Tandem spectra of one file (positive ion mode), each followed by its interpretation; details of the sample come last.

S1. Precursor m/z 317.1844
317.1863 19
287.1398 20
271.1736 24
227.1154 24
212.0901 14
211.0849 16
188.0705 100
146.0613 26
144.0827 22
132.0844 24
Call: Best ion formula, uncertain: C18H25N2O3+. A better scan would help confirm this. Much of the strong signal is not assigned to this ion. Observed at 4.4 min.

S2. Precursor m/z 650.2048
650.2063 24 precursor
477.1880 5 C28H29O7+
476.1674 5
475.1788 33
474.1742 100 C24H28NO9+
474.1285 3
356.8952 5
162.0561 4
112.1118 8 C7H14N+
103.0418 3
Call: Best ion formula, uncertain: C34H36NO10S+. Confidence 0.62. Observed at 3.9 min.
Possible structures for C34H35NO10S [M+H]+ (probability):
- 22% O=C(c1ccc(OCCN2CCCCC2)cc1)c1c(-c2ccc(O)cc2)sc2cc(OC3OC(C(=O)O)C(O)C(O)C3O)ccc12
- 16% O=C(c1ccc(OCCN2CCCCC2)cc1)c1c(-c2ccc(OC3OC(C(=O)O)C(O)C(O)C3O)cc2)sc2cc(O)ccc12
- 62% something else

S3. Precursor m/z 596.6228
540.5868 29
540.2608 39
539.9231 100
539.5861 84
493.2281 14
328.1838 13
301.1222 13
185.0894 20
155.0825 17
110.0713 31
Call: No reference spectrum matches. No confident formula. By mass alone: 110.0713 C5H8N3+. Commonly read as 110.0713 (histidine immonium), though other structures fit. Observed at 3.6 min.

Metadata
Source: Homo sapiens
Mass spectrometer: maXis 4G
Preparation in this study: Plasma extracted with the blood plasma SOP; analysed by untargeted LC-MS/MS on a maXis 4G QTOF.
Material: blood plasma
Clinical group: healthy
Project: Nobel twin study blood plasma
Tags: blood, serum, twins, NAFLD, Cirrhosis
